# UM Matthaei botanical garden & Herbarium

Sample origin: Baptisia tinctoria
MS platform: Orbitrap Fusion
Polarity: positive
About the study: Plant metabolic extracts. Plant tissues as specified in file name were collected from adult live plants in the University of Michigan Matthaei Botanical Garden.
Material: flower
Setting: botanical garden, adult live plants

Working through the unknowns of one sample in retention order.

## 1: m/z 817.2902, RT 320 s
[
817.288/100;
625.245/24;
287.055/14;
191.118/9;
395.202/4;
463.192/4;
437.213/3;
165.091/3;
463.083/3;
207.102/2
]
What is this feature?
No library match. No formula scored well. Fragments with one fitting formula: 165.091 C10H13O2+.

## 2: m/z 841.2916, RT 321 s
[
421.092/100 C23H17O8+;
355.081/65 C19H15O7+;
439.102/58 C23H19O9+;
523.123/54 C27H23O11+;
379.081/53 C21H15O7+;
457.113/50 C23H21O10+;
475.123/41 C23H23O11+;
337.071/39 C19H13O6+;
403.081/31 C23H15O7+;
229.122/27 C15H17O2+
]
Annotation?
C42H49O18+; most likely C42H48O18 as [M+H]+. No structure assigned.

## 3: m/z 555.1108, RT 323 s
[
307.057/100 C16H12NaO5+;
555.111/31 C25H24NaO13+ (precursor);
511.122/20 C24H24NaO11+;
191.117/6;
469.116/5;
107.049/4;
108.053/3;
269.081/2;
285.076/2;
526.500/1
]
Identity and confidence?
Tentatively Biochanin A 7-(6-malonylglucoside), COc1ccc(-c2coc3cc(OC4OC(COC(=O)CC(=O)O)C(O)C(O)C4O)cc(O)c3c2=O)cc1 or a related isomer (C25H24O13, [M+Na]+).
Structure candidates for C25H24O13 [M+Na]+, most likely first: Biochanin A 7-(6-malonylglucoside), COc1ccc(-c2coc3cc(OC4OC(COC(=O)CC(=O)O)C(O)C(O)C4O)cc(O)c3c2=O)cc1 (0.07); COc1ccc(-c2cc(=O)c3c(O)cc(OC4OC(COC(=O)CC(=O)O)C(O)C(O)C4O)cc3o2)cc1 (0.07); something else (0.86)

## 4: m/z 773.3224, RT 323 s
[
165.091/100 C10H13O2+;
207.101/100 C12H15O3+;
161.096/61 C11H13O+;
225.112/25 C12H17O4+;
137.096/20 C9H13O+;
189.091/18 C12H13O2+;
147.080/11 C10H11O+;
179.107/9 C11H15O2+;
387.165/9 C18H27O9+;
99.045/7 C5H7O2+
]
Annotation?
Ion formula probably C36H53O18+.

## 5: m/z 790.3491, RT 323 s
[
207.101/100 C12H15O3+;
165.091/70 C10H13O2+;
161.096/33 C11H13O+;
225.112/31 C12H17O4+;
189.091/16 C12H13O2+;
387.164/11 C18H27O9+;
137.096/10 C9H13O+;
179.106/7 C11H15O2+;
369.153/6 C18H25O8+;
449.217/5 C24H33O8+
]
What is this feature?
Ion formula probably C36H56NO18+.

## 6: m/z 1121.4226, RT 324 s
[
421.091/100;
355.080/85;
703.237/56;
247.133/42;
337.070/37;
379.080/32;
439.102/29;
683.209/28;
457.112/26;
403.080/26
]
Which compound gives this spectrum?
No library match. No formula scored well.

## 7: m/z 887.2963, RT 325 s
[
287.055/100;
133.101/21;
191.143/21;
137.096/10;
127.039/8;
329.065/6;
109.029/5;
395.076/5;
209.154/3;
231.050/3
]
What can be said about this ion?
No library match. No formula scored well. Fragments with one fitting formula: 137.096 C9H13O+, 133.101 C10H13+, 127.039 C6H7O3+.

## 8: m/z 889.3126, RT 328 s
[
287.055/100 C15H11O6+;
211.169/23 C13H23O2+;
193.159/22 C13H21O+;
135.117/20 C10H15+;
175.148/15 C13H19+;
127.039/11 C6H7O3+;
109.101/11 C8H13+;
119.086/8 C9H11+;
109.029/7 C6H5O2+;
329.065/7 C17H13O7+
]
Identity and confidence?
Ion formula probably C43H53O20+.
